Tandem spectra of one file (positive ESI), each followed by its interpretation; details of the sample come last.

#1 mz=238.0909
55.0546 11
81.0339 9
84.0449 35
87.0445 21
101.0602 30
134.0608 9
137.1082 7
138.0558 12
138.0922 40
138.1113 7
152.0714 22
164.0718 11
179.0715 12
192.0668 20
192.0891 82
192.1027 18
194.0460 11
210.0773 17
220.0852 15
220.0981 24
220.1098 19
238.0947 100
Fragments with one fitting formula: 152.0714 C8H10NO2+, 138.0922 C8H12NO+, 138.0558 C7H8NO2+, 101.0602 C5H9O2+, 87.0445 C4H7O2+, 84.0449 C4H6NO+, 81.0339 C5H5O+, 55.0546 C4H7+. Often a marker: 84.0449 (glutamate or glutamine fragment); isomers are possible. No confident formula. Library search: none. Energy setting: 30.

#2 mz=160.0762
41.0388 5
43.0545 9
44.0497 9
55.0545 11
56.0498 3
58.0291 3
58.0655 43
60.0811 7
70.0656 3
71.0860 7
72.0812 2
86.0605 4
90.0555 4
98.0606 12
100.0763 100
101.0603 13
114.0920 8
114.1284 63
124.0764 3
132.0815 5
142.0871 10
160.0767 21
The ion is C10H10NO+. Energy setting: 50.

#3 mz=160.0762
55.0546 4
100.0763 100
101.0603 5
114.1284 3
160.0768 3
The ion is C10H10NO+. Energy setting: 50.

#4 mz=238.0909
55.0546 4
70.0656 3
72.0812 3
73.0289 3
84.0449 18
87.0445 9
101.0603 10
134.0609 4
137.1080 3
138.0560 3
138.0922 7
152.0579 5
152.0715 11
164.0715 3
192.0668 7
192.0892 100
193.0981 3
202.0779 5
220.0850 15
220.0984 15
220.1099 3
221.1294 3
Fragments with one fitting formula: 152.0715 C8H10NO2+, 138.0922 C8H12NO+, 101.0603 C5H9O2+, 87.0445 C4H7O2+, 84.0449 C4H6NO+. Often a marker: 84.0449 (glutamate or glutamine fragment); isomers are possible. No confident formula. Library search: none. Energy setting: 30.

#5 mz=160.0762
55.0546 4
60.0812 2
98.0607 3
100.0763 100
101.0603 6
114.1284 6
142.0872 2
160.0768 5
The ion is C10H10NO+. Energy setting: 50.

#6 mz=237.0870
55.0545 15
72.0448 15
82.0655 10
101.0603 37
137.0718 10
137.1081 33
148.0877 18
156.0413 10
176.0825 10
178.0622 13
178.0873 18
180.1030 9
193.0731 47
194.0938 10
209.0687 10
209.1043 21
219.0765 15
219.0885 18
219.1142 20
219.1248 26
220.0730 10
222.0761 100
Best ion formula, uncertain: C11H13N2O4+. A better scan would help confirm this. Energy setting: 30.

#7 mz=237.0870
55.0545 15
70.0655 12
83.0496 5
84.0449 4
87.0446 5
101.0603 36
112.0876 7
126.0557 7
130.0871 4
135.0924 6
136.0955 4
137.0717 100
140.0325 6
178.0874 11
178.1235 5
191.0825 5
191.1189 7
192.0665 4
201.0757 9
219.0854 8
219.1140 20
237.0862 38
Best ion formula, uncertain: C11H13N2O4+. A better scan would help confirm this. Energy setting: 30.
Peaks: m/z 55.0545 C4H7+; m/z 70.0655 C4H8N+; m/z 83.0496 C5H7O+; m/z 87.0446 C4H7O2+; m/z 101.0603 C5H9O2+; m/z 126.0557 C6H8NO2+; m/z 135.0924 C8H11N2+; m/z 137.0717 C7H9N2O+; m/z 178.0874 C10H12NO2+ loss of CHNO2; m/z 191.0825 C10H11N2O2+ loss of CH2O2; m/z 237.0862 C11H13N2O4+ (precursor)

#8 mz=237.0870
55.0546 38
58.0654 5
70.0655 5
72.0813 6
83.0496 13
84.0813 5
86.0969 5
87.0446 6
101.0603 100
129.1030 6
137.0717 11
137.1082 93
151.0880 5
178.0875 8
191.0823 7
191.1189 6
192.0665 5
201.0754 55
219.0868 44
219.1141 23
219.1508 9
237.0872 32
Best ion formula, uncertain: C11H13N2O4+. A better scan would help confirm this. Energy setting: 30.
Peaks: m/z 55.0546 C4H7+; m/z 58.0654 C3H8N+; m/z 70.0655 C4H8N+; m/z 83.0496 C5H7O+; m/z 84.0813 C5H10N+; m/z 87.0446 C4H7O2+; m/z 101.0603 C5H9O2+; m/z 137.0717 C7H9N2O+; m/z 137.1082 C8H13N2+ loss of C3O4; m/z 151.0880 C8H11N2O+ loss of C3H2O3; m/z 178.0875 C10H12NO2+ loss of CHNO2; m/z 191.0823 C10H11N2O2+ loss of CH2O2; m/z 192.0665 C10H10NO3+ loss of CH3NO; m/z 237.0872 C11H13N2O4+ (precursor)

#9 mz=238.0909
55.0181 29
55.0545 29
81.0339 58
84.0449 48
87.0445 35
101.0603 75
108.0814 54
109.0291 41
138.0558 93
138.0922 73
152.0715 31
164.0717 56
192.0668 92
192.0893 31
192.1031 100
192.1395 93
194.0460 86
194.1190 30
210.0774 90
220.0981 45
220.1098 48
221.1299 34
Best ion formula, uncertain: C11H13N2O4+. What was isolated is the M+1 isotope of that ion. Energy setting: 30.

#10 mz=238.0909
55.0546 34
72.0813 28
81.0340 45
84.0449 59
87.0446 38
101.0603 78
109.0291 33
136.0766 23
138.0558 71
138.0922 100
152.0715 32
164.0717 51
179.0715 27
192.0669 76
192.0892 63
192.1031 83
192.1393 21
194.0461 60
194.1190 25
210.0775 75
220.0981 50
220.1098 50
Best ion formula, uncertain: C11H13N2O4+. What was isolated is the M+1 isotope of that ion. Energy setting: 30.

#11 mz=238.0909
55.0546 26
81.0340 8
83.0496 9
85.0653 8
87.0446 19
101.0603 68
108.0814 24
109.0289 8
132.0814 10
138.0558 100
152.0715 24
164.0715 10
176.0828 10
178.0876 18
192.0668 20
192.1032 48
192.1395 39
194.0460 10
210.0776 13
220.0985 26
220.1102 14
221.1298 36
Best ion formula, uncertain: C11H13N2O4+. What was isolated is the M+1 isotope of that ion. Energy setting: 30.

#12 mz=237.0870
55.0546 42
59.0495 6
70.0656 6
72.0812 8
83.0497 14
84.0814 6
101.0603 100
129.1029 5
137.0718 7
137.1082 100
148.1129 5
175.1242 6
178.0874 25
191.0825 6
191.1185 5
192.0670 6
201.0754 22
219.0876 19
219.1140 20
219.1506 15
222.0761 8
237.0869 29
Best ion formula, uncertain: C11H13N2O4+. A better scan would help confirm this. Energy setting: 30.
Peaks: m/z 55.0546 C4H7+; m/z 59.0495 C3H7O+; m/z 70.0656 C4H8N+; m/z 83.0497 C5H7O+; m/z 84.0814 C5H10N+; m/z 101.0603 C5H9O2+; m/z 137.0718 C7H9N2O+; m/z 137.1082 C8H13N2+ loss of C3O4; m/z 178.0874 C10H12NO2+ loss of CHNO2; m/z 191.0825 C10H11N2O2+ loss of CH2O2; m/z 192.0670 C10H10NO3+ loss of CH3NO; m/z 237.0869 C11H13N2O4+ (precursor)

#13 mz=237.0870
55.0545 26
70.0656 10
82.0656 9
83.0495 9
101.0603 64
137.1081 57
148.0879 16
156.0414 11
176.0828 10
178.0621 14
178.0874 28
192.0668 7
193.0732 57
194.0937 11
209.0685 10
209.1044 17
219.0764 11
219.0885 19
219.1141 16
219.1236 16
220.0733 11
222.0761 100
Best ion formula, uncertain: C11H13N2O4+. A better scan would help confirm this. Energy setting: 30.

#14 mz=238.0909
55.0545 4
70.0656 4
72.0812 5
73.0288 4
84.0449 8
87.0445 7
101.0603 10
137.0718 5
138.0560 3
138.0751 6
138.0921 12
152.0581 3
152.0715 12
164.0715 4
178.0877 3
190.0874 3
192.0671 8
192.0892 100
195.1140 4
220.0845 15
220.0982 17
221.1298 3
Fragments with one fitting formula: 152.0715 C8H10NO2+, 138.0921 C8H12NO+, 101.0603 C5H9O2+, 87.0445 C4H7O2+, 84.0449 C4H6NO+, 72.0812 C4H10N+. No confident formula. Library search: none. Energy setting: 30.

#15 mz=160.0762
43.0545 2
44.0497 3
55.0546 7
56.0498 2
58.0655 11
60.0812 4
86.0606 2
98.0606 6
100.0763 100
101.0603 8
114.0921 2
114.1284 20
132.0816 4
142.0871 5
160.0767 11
The ion is C10H10NO+. Energy setting: 50.

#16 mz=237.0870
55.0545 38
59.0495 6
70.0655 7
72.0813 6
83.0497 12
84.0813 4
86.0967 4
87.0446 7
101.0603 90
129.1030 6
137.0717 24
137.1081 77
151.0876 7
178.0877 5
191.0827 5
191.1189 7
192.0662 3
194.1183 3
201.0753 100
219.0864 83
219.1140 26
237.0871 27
Best ion formula, uncertain: C11H13N2O4+. A better scan would help confirm this. Energy setting: 30.
Peaks: m/z 55.0545 C4H7+; m/z 59.0495 C3H7O+; m/z 70.0655 C4H8N+; m/z 83.0497 C5H7O+; m/z 84.0813 C5H10N+; m/z 87.0446 C4H7O2+; m/z 101.0603 C5H9O2+; m/z 137.0717 C7H9N2O+; m/z 137.1081 C8H13N2+ loss of C3O4; m/z 151.0876 C8H11N2O+ loss of C3H2O3; m/z 178.0877 C10H12NO2+ loss of CHNO2; m/z 191.0827 C10H11N2O2+ loss of CH2O2; m/z 237.0871 C11H13N2O4+ (precursor)

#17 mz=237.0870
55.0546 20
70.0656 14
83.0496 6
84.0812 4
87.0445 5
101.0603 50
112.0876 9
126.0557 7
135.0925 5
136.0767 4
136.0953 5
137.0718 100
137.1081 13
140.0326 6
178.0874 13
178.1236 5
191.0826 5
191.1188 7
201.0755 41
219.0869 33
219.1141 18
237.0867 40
Best ion formula, uncertain: C11H13N2O4+. A better scan would help confirm this. Energy setting: 30.
Peaks: m/z 55.0546 C4H7+; m/z 70.0656 C4H8N+; m/z 83.0496 C5H7O+; m/z 84.0812 C5H10N+; m/z 87.0445 C4H7O2+; m/z 101.0603 C5H9O2+; m/z 126.0557 C6H8NO2+; m/z 135.0925 C8H11N2+; m/z 136.0767 C8H10NO+; m/z 137.0718 C7H9N2O+; m/z 137.1081 C8H13N2+ loss of C3O4; m/z 178.0874 C10H12NO2+ loss of CHNO2; m/z 191.0826 C10H11N2O2+ loss of CH2O2; m/z 237.0867 C11H13N2O4+ (precursor)

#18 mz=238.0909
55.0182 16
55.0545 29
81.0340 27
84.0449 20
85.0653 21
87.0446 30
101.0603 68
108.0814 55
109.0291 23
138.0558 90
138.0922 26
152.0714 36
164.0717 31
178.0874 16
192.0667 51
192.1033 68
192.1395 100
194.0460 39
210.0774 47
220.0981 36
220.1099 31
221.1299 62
Best ion formula, uncertain: C11H13N2O4+. What was isolated is the M+1 isotope of that ion. Energy setting: 30.

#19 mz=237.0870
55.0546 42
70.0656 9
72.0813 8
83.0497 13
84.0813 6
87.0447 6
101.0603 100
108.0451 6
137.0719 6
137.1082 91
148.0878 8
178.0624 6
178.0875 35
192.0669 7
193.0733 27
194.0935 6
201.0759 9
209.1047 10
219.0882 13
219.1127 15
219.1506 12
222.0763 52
Best ion formula, uncertain: C11H13N2O4+. A better scan would help confirm this. Energy setting: 30.
Peaks: m/z 55.0546 C4H7+; m/z 70.0656 C4H8N+; m/z 83.0497 C5H7O+; m/z 84.0813 C5H10N+; m/z 87.0447 C4H7O2+; m/z 101.0603 C5H9O2+; m/z 108.0451 C6H6NO+; m/z 137.0719 C7H9N2O+; m/z 137.1082 C8H13N2+ loss of C3O4; m/z 178.0875 C10H12NO2+ loss of CHNO2; m/z 192.0669 C10H10NO3+ loss of CH3NO

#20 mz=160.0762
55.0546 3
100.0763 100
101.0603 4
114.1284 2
The ion is C10H10NO+. Energy setting: 50.

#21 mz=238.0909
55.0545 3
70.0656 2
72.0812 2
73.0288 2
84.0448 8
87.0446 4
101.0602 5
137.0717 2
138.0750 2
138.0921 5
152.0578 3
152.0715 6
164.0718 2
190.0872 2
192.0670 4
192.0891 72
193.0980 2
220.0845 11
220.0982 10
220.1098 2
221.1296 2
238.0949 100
Fragments with one fitting formula: 152.0715 C8H10NO2+, 138.0921 C8H12NO+, 101.0602 C5H9O2+, 87.0446 C4H7O2+, 84.0448 C4H6NO+. No confident formula. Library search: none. Energy setting: 30.

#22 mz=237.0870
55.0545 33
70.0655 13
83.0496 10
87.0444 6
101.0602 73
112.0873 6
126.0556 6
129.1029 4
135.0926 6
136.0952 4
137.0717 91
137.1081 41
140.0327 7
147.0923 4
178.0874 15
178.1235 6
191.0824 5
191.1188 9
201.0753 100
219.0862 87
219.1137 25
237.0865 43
Best ion formula, uncertain: C11H13N2O4+. A better scan would help confirm this. Energy setting: 30.
Peaks: m/z 55.0545 C4H7+; m/z 70.0655 C4H8N+; m/z 83.0496 C5H7O+; m/z 87.0444 C4H7O2+; m/z 101.0602 C5H9O2+; m/z 126.0556 C6H8NO2+; m/z 135.0926 C8H11N2+; m/z 137.0717 C7H9N2O+; m/z 137.1081 C8H13N2+ loss of C3O4; m/z 178.0874 C10H12NO2+ loss of CHNO2; m/z 191.0824 C10H11N2O2+ loss of CH2O2; m/z 237.0865 C11H13N2O4+ (precursor)

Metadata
Acquired on: Thermo Orbitrap Exploris 480
Study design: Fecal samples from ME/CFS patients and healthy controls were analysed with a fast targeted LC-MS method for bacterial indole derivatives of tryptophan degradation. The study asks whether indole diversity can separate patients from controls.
Material: feces
Clinical group: ME/CFS patient
Extract: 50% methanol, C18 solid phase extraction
This injection: sample source: Fecal sample; chromatography: Reversed phase; CORTECS UPLC T3 (50 x 2.1mm, 1.6um)
Data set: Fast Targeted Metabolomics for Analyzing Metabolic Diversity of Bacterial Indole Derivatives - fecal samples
